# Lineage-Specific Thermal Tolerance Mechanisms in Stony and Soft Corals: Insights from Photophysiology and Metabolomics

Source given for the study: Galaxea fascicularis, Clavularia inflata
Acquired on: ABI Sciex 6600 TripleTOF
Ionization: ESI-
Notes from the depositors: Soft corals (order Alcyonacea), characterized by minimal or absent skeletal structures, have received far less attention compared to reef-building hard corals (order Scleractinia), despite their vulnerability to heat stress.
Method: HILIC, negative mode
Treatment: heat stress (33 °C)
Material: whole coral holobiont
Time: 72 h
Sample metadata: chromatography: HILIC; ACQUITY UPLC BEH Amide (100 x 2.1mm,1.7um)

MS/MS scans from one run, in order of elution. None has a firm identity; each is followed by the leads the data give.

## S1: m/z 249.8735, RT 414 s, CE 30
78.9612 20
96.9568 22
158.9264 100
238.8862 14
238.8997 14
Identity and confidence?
Likely inorganic or metal-containing ion. The spectrum may be mixed.

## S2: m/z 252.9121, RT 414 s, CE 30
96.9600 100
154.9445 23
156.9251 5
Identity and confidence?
Likely inorganic or metal-containing ion.

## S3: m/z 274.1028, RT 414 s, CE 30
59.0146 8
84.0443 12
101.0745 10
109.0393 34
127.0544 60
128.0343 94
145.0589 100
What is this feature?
The ion is C10H16N3O6-.

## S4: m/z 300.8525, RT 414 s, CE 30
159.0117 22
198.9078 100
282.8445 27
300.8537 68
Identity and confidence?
Likely inorganic or metal-containing ion. A better scan would help confirm this.

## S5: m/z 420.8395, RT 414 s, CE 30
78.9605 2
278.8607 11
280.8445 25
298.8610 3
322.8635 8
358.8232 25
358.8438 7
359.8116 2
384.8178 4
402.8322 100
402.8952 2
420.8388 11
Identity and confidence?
Likely inorganic or metal-containing ion.

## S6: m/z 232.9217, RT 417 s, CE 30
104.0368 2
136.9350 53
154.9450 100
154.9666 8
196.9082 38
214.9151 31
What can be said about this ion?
Likely inorganic or metal-containing ion. The spectrum may be mixed.

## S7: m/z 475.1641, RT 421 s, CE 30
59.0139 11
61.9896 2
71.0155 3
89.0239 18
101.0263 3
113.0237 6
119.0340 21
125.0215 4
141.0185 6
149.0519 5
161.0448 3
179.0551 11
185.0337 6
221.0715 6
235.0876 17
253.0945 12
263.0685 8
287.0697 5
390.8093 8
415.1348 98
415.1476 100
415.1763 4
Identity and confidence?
Best ion formula, uncertain: C17H31O15-. This ion alone may not settle the call.
Annotated peaks: 415.1476 C15H27O13- (loss of C2H4O2) | 253.0945 C9H17O8- | 179.0551 C6H11O6- | 141.0185 C6H5O4- | 119.0340 C4H7O4- | 113.0237 C5H5O3- | 89.0239 C3H5O3- | 59.0139 C2H3O2-

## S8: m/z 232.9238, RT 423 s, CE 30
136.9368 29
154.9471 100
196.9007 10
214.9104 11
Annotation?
Likely inorganic or metal-containing ion.

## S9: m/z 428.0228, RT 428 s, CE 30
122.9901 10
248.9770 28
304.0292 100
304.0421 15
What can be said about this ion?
Best ion formula, uncertain: C11H16N3O11P2-. May be an in-source fragment.

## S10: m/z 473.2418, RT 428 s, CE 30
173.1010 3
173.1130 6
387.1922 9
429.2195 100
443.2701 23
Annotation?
Tentative formulas, best first: C27H35F2N2OS- (78% of fragment height).

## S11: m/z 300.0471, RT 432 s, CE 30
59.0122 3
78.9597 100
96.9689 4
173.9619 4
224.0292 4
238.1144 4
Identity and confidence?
[M-H]- of C8H16NO9P; probably N-Acetyl-glucosamine 1-phosphate, CC(=O)NC1C(OP(=O)(O)O)OC(CO)C(O)C1O or a near isomer. A better scan would help confirm this.
Annotated peaks: 96.9689 H2O4P- | 78.9597 O3P-
Possible structures for C8H16NO9P [M-H]- (probability): N-Acetyl-glucosamine 1-phosphate, CC(=O)NC1C(OP(=O)(O)O)OC(CO)C(O)C1O 0.15 | CC(=O)C1(OP(=O)(O)O)OC(CO)C(O)C(O)C1N 0.03 | none of these 0.82

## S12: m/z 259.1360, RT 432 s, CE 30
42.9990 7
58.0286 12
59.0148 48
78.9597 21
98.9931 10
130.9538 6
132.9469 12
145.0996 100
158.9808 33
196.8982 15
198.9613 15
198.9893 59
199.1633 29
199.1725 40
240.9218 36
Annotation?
By mass alone: 59.0148 C2H3O2-, 58.0286 C2H4NO-. The spectrum may be mixed.

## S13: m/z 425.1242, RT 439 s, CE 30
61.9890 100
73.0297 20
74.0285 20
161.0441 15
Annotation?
Best ion formula, uncertain: C15H22N4NaO9-. This ion alone may not settle the call.
Annotated peaks: 73.0297 C3H5O2-

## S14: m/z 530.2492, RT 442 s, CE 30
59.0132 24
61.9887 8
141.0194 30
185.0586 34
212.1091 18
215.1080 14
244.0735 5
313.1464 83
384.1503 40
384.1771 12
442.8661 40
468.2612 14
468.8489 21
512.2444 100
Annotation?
Tentative formulas, best first: C25H41NO9P- (85% of fragment height). By mass alone: 59.0132 C2H3O2-.

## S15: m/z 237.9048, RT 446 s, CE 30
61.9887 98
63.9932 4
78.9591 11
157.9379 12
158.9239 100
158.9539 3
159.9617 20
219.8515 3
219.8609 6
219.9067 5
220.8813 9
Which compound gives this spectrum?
Likely inorganic or metal-containing ion.

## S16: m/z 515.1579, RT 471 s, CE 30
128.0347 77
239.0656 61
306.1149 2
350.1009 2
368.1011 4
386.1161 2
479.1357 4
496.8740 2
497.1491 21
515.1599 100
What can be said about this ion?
Ion C20H27N4O12-, likely [M-H]- of C20H28N4O12; structure open.
Annotated peaks: 515.1599 C20H27N4O12- precursor | 497.1491 C20H25N4O11- (loss of H2O) | 239.0656 C10H11N2O5- | 128.0347 C5H6NO3-
Possible structures for C20H28N4O12 [M-H]- (probability): O=C(O)CCC(NC(=O)C(CCC(=O)O)NC(=O)C(CCC(=O)O)NC(=O)C1CCC(=O)N1)C(=O)O (in silico) 0.13 | O=C(O)CCC1NC(=O)C(CCC(=O)O)NC(=O)C(CCC(=O)O)NC(=O)C(CCC(=O)O)NC1=O (in silico) 0.07 | none of these 0.80

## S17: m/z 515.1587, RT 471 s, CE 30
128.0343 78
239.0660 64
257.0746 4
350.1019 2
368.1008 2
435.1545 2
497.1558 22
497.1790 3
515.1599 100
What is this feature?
Ion C20H27N4O12-, likely [M-H]- of C20H28N4O12; structure open.
Annotated peaks: 515.1599 C20H27N4O12- precursor | 497.1558 C20H25N4O11- (loss of H2O) | 257.0746 C5H13N4O8- | 239.0660 C10H11N2O5- | 128.0343 C5H6NO3-
Possible structures for C20H28N4O12 [M-H]- (probability): O=C(O)CCC(NC(=O)C(CCC(=O)O)NC(=O)C(CCC(=O)O)NC(=O)C1CCC(=O)N1)C(=O)O (in silico) 0.13 | O=C(O)CCC1NC(=O)C(CCC(=O)O)NC(=O)C(CCC(=O)O)NC(=O)C(CCC(=O)O)NC1=O (in silico) 0.07 | none of these 0.80

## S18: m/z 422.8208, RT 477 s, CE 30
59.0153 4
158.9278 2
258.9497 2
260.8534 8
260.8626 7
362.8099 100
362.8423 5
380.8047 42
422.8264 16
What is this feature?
Likely inorganic or metal-containing ion.

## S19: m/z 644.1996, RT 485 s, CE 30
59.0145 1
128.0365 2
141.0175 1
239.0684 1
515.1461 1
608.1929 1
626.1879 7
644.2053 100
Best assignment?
Mass differences fit H2O to 626.1879. By mass alone: 59.0145 C2H3O2-.

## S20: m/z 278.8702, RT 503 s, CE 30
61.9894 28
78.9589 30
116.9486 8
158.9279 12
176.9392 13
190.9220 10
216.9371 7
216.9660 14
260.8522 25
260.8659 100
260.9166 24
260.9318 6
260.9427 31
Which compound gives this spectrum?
Likely inorganic or metal-containing ion.

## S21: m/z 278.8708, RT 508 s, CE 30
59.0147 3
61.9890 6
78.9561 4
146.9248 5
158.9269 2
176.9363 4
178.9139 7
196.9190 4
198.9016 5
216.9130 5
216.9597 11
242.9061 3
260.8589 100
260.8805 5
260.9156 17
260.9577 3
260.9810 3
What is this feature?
Likely inorganic or metal-containing ion.

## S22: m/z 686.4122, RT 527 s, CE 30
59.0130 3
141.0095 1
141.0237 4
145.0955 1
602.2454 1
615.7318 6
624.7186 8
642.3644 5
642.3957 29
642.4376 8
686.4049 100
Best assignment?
Tentative formulas, best first: C32H64NO12S- (66% of fragment height). By mass alone: 59.0130 C2H3O2-.
